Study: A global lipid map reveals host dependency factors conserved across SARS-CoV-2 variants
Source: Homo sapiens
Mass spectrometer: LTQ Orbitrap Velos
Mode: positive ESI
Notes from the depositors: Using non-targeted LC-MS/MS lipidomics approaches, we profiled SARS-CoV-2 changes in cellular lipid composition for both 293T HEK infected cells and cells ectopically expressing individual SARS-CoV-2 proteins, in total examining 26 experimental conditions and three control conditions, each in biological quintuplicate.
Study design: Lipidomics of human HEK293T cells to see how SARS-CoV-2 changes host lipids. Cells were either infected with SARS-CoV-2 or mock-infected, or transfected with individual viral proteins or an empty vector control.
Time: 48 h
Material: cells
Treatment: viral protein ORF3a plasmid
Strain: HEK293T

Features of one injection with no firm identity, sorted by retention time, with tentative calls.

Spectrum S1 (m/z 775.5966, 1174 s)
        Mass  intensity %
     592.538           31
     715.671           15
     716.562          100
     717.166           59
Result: Best ion formula, uncertain: C42H84N2O8P+. A better scan would help confirm this.

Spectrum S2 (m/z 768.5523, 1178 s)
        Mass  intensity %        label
     146.982          100 C2H5NaO4P+
     184.074           27
     563.505           42  C36H67O4+
     585.487           67 C36H66NaO4+
     709.480           25 C38H71NaO8P+ loss of C3H9N
     768.553           11 C41H80NNaO8P+ (precursor)
Result: Likely formula C41H80NO8P ([M+Na]+, ion C41H80NNaO8P+). Likely class: Glycerophospholipids. Confidence 0.74.

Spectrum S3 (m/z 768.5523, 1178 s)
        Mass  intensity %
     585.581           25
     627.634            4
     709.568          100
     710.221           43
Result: Best ion formula, uncertain: C41H80NNaO8P+. A better scan would help confirm this.

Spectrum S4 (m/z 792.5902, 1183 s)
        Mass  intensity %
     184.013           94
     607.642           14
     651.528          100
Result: Best ion formula, uncertain: C46H83NO7P+. A better scan would help confirm this. Confidence 0.70.

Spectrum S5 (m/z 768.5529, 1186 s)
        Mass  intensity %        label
     146.982          100 C2H5NaO4P+
     184.074           74
     185.078            8
     453.239            3
     563.505           45  C36H67O4+
     585.487           67 C36H66NaO4+
     709.480           24 C38H71NaO8P+ loss of C3H9N
     768.554           11 C41H80NNaO8P+ (precursor)
Result: Likely formula C41H80NO8P ([M+Na]+, ion C41H80NNaO8P+). Likely class: Glycerophospholipids. Confidence 0.74.

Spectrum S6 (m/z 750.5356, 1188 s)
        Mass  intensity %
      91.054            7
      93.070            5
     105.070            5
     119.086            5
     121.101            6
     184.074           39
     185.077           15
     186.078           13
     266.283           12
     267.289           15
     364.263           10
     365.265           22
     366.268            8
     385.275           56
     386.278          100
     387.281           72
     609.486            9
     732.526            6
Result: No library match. No confident formula. Fragments with one fitting formula: 119.086 C9H11+, 93.070 C7H9+, 91.054 C7H7+.

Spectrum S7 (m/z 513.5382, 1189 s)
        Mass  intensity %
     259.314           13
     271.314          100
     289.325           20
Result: Likely inorganic or metal-containing ion. A better scan would help confirm this. Confidence 0.78.

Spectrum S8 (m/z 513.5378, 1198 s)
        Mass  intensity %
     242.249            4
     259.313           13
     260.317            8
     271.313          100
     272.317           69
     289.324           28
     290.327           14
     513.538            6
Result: Likely inorganic or metal-containing ion. A better scan would help confirm this. Confidence 0.78.

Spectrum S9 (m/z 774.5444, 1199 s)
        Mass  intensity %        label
     184.038            7 C4H11NO5P+
     385.273           37 C18H42O6P+
     390.270          100
     756.526           12
Result: Best ion formula, uncertain: C45H77NO7P+. Likely class: Glycerophospholipids. A better scan would help confirm this. Confidence 0.85.

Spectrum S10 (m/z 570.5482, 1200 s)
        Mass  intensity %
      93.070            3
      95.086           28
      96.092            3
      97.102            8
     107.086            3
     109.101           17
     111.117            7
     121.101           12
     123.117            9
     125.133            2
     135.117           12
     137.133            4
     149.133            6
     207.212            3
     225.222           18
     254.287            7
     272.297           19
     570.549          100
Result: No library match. No confident formula. Fragments with one fitting formula: 149.133 C11H17+, 137.133 C10H17+, 135.117 C10H15+, 125.133 C9H17+, 123.117 C9H15+, 121.101 C9H13+, 111.117 C8H15+, 109.101 C8H13+, 107.086 C8H11+, 97.102 C7H13+, 95.086 C7H11+, 93.070 C7H9+.

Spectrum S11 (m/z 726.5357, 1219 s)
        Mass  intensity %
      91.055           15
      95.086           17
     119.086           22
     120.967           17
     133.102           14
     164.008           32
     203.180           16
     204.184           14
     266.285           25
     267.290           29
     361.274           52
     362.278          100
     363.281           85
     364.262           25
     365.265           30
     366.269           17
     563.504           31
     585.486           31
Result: Best ion formula, uncertain: C41H75NO7P+. Likely class: Glycerophospholipids. What was isolated is the M+2 isotope of that ion. Confidence 0.85.

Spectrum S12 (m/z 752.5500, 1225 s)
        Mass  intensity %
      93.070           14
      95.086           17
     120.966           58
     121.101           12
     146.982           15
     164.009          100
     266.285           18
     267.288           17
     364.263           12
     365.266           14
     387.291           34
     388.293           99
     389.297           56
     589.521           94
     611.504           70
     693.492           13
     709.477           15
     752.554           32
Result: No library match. No confident formula. Fragments with one fitting formula: 121.101 C9H13+, 95.086 C7H11+, 93.070 C7H9+.

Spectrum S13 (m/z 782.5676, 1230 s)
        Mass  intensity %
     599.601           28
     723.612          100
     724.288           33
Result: The ion is C42H82NNaO8P+. A better scan would help confirm this. Much of the strong signal is not assigned to this ion.

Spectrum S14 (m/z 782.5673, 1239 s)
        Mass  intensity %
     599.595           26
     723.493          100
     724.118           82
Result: Best ion formula, uncertain: C42H82NNaO8P+. A better scan would help confirm this.

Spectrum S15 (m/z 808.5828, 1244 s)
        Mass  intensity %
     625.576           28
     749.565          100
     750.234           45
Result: The ion is C44H84NNaO8P+. A better scan would help confirm this.

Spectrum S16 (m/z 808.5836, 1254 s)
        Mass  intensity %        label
     625.618           28 C43H79NO+•
     749.510          100 C41H75NaO8P+ loss of C3H9N
     750.127           91
Result: Best ion formula, uncertain: C44H84NNaO8P+. Likely class: Glycerophospholipids. A better scan would help confirm this. Confidence 0.75.

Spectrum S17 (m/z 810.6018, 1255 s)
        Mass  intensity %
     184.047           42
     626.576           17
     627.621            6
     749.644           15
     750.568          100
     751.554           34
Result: Best ion formula, uncertain: C46H85NO8P+. A better scan would help confirm this. Much of the strong signal is not assigned to this ion.

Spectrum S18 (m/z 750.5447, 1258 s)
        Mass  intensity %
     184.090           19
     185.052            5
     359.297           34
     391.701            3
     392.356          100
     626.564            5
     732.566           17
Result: Best ion formula, uncertain: C43H77NO7P+. A better scan would help confirm this.

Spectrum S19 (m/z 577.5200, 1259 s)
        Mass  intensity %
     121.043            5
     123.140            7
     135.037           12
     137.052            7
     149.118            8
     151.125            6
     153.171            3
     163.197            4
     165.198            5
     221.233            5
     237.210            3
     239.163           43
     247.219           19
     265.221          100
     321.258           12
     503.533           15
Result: Best ion formula, uncertain: C37H69O4+. A better scan would help confirm this. Much of the strong signal is not assigned to this ion.

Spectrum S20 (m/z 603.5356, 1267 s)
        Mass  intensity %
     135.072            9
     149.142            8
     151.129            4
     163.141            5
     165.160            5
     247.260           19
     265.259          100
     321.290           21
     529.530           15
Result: Best ion formula, uncertain: C39H71O4+. Much of the strong signal is not assigned to this ion.

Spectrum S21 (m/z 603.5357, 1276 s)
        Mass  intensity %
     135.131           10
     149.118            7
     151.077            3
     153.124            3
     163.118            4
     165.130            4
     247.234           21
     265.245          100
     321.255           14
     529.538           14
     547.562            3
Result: Best ion formula, uncertain: C39H71O4+. Much of the strong signal is not assigned to this ion.

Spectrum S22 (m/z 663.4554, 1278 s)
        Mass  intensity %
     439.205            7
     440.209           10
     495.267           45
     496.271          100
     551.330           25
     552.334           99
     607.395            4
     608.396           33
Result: [M+H]+ of C42H63O4P, probably Tris(2,4-di-tert-butylphenyl)phosphate, CC(C)(C)c1ccc(OP(=O)(Oc2ccc(C(C)(C)C)cc2C(C)(C)C)Oc2ccc(C(C)(C)C)cc2C(C)(C)C)c(C(C)(C)C)c1.

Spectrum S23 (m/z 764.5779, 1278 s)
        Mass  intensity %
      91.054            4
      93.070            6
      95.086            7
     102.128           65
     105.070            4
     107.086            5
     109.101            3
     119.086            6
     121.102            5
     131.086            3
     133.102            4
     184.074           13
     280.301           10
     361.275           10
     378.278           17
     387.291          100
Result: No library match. No confident formula. Fragments with one fitting formula: 119.086 C9H11+, 102.128 C6H16N+, 95.086 C7H11+, 93.070 C7H9+.

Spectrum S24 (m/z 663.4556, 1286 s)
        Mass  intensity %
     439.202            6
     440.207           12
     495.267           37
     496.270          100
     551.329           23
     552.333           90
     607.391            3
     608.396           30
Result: [M+H]+ of C42H63O4P, probably Tris(2,4-di-tert-butylphenyl)phosphate, CC(C)(C)c1ccc(OP(=O)(Oc2ccc(C(C)(C)C)cc2C(C)(C)C)Oc2ccc(C(C)(C)C)cc2C(C)(C)C)c(C(C)(C)C)c1.

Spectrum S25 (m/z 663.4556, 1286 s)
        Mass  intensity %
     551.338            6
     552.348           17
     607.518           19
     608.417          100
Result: [M+H]+ of C42H63O4P, probably Tris(2,4-di-tert-butylphenyl)phosphate, CC(C)(C)c1ccc(OP(=O)(Oc2ccc(C(C)(C)C)cc2C(C)(C)C)Oc2ccc(C(C)(C)C)cc2C(C)(C)C)c(C(C)(C)C)c1. Likely class: Organic phosphoric acids and derivatives. A better scan would help confirm this. Confidence 0.77.
Structure candidates for C42H63O4P [M+H]+, most likely first: 0.77 Tris(2,4-di-tert-butylphenyl)phosphate, CC(C)(C)c1ccc(OP(=O)(Oc2ccc(C(C)(C)C)cc2C(C)(C)C)Oc2ccc(C(C)(C)C)cc2C(C)(C)C)c(C(C)(C)C)c1; 0.23 other
